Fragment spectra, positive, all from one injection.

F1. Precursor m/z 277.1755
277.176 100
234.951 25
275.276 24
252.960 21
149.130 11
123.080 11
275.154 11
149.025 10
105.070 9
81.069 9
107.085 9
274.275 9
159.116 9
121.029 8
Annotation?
Ion formula probably C15H26NaO3+. This scan alone may not settle the call. Retention time: 5.2 min.

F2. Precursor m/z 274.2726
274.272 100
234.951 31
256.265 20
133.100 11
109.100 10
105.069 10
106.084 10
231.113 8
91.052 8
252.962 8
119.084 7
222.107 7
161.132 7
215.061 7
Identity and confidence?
Ion formula probably C16H36NO2+. This scan alone may not settle the call. Retention time: 5.3 min.

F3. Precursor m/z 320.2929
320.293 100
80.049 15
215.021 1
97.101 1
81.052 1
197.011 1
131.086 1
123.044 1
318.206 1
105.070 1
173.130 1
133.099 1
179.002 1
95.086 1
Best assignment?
Likely formula C21H38NO ([M]+, ion C21H38NO+). This scan alone may not settle the call. Retention time: 5.3 min.
Possible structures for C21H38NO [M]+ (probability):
- 16-pyridin-1-ium-1-ylhexadecan-1-ol, OCCCCCCCCCCCCCCCC[n+]1ccccc1 15%
- something else 85%
Peak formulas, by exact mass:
- 80.049: C5H6N+
- 95.086: C7H11+
- 97.101: C7H13+
- 105.070: C8H9+
- 131.086: C10H11+
- 173.130: C13H17+
- 320.293: C21H38NO+ precursor

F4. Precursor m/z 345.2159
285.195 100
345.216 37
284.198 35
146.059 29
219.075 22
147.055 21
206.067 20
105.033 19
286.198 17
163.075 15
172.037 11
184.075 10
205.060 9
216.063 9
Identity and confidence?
Likely formula C20H28N2O3 ([M+H]+, ion C20H29N2O3+). Retention time: 5.3 min.
Peak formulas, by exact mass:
- 105.033: C7H5O+
- 146.059: C9H8NO+
- 147.055: C8H7N2O+
- 163.075: C10H11O2+
- 172.037: C10H6NO2+
- 184.075: C12H10NO+
- 205.060: C10H9N2O3+
- 216.063: C12H10NO3+
- 219.075: C11H11N2O3+
- 284.198: C19H26NO+ (CH3NO2 lost)
- 285.195: C18H25N2O+ (C2H4O2 lost)
- 345.216: C20H29N2O3+ precursor

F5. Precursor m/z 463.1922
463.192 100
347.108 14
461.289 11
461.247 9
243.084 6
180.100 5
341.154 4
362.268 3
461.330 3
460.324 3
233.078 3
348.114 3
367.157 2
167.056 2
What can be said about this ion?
Ion formula probably C22H32NaO9+. This scan alone may not settle the call. Retention time: 5.4 min.
Peak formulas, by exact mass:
- 167.056: C5H11O6+
- 341.154: C15H26NaO7+
- 347.108: C16H20NaO7+
- 367.157: C22H23O5+ (H9NaO4 lost)
- 463.192: C22H32NaO9+ precursor

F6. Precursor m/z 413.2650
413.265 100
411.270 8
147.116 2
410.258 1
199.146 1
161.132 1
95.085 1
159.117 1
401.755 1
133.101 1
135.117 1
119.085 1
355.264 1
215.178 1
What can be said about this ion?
Composition C24H38NaO4+; not identified further. This ion alone may not settle the call. Retention time: 5.4 min.
Peak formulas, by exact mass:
- 95.085: C7H11+
- 119.085: C9H11+
- 133.101: C10H13+
- 135.117: C10H15+
- 159.117: C12H15+
- 161.132: C12H17+
- 355.264: C24H35O2+ (H3NaO2 lost)
- 413.265: C24H38NaO4+ precursor

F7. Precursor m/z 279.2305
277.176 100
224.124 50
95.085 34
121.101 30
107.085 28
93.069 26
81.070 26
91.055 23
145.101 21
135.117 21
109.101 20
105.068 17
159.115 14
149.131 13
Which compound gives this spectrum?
Ion formula probably C18H31O2+. Retention time: 5.5 min.
Peak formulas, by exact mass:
- 81.070: C6H9+
- 91.055: C7H7+
- 93.069: C7H9+
- 95.085: C7H11+
- 105.068: C8H9+
- 107.085: C8H11+
- 109.101: C8H13+
- 121.101: C9H13+
- 135.117: C10H15+
- 145.101: C11H13+
- 149.131: C11H17+

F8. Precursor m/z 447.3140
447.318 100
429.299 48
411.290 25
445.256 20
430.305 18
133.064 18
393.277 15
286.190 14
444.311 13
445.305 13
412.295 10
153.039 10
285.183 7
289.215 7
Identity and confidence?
Mass differences fit H2O to 429.299, 2 H2O to 411.290. No confident formula. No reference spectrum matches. Retention time: 5.5 min.

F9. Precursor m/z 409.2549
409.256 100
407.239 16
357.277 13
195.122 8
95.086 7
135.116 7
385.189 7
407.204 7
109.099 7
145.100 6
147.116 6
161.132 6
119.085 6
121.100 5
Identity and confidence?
No confident formula. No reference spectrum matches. Retention time: 5.5 min.

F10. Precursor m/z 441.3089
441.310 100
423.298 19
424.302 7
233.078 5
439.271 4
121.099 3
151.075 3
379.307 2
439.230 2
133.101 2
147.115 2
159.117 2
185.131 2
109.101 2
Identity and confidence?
Mass differences fit H2O to 423.298. Tentative formulas, best first: C20H46N2O6P+ 0.27; C22H41N4O5+ 0.19. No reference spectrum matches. Retention time: 5.5 min.

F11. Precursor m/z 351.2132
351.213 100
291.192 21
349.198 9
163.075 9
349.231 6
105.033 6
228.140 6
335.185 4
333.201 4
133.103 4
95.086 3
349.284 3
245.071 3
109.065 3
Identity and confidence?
Ion formula probably C20H31O5+. This scan alone may not settle the call. Retention time: 5.5 min.
Peak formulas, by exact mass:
- 95.086: C7H11+
- 105.033: C7H5O+
- 109.065: C7H9O+
- 133.103: C10H13+
- 163.075: C10H11O2+
- 291.192: C18H27O3+ (C2H4O2 lost)
- 335.185: C19H27O5+ (CH4 lost)
- 351.213: C20H31O5+ precursor

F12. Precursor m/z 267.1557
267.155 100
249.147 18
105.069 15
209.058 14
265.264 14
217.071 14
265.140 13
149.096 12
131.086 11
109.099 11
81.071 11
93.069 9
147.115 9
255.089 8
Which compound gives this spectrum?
Ion formula probably C15H23O4+. This scan alone may not settle the call. Retention time: 5.5 min.

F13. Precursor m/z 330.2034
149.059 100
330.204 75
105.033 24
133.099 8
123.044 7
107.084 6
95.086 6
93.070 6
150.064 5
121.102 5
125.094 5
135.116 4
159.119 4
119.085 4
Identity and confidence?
Ion formula probably C20H28NO3+. This scan alone may not settle the call. Retention time: 5.6 min.
Peak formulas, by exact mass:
- 93.070: C7H9+
- 95.086: C7H11+
- 105.033: C7H5O+
- 107.084: C8H11+
- 121.102: C9H13+
- 123.044: C7H7O2+
- 125.094: C8H13O+
- 133.099: C10H13+
- 135.116: C10H15+
- 149.059: C9H9O2+
- 330.204: C20H28NO3+ precursor

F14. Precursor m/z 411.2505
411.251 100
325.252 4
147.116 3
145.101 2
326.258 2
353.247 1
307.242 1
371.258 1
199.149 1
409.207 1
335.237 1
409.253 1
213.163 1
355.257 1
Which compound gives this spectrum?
Tentatively 3,12-Diketocholanic acid, CC(CCC(=O)O)C1CCC2C3CCC4CC(=O)CCC4(C)C3CC(=O)C12C or a related isomer (C24H36O4, [M+Na]+). Retention time: 5.7 min.
Possible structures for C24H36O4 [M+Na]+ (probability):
- 3,12-Diketocholanic acid, CC(CCC(=O)O)C1CCC2C3CCC4CC(=O)CCC4(C)C3CC(=O)C12C 41%
- 3,7-Diketocholanic acid, CC(CCC(=O)O)C1CCC2C3C(=O)CC4CC(=O)CCC4(C)C3CCC12C 5%
- something else 54%
Peak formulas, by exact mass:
- 145.101: C11H13+
- 147.116: C11H15+
- 199.149: C15H19+
- 355.257: C22H36NaO2+ (C2O2 lost)
- 411.251: C24H36NaO4+ precursor

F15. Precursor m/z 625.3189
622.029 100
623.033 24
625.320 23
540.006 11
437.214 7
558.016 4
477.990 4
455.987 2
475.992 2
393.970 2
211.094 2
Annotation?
Ion formula probably C30H50NaO12+. This scan alone may not settle the call. Some main peaks are unassigned, so the spectrum may be mixed. Retention time: 5.8 min.

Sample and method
Species: Homo sapiens
Mass spectrometer: impact
Preparation in this study: C18 reversed-phase UHPLC on a Bruker Maxis Impact, positive polarity LC-MS/MS. Solvent blanks, standard mixes and swab blanks run alongside samples.
Sample metadata: method: C18 RP-UHPLC, positive mode, Bruker Maxis Impact; material: Urine
Study: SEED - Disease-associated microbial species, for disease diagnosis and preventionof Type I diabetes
Tags: SEED Grants, GNPS, Metabolomics, Type 1 Diabetes
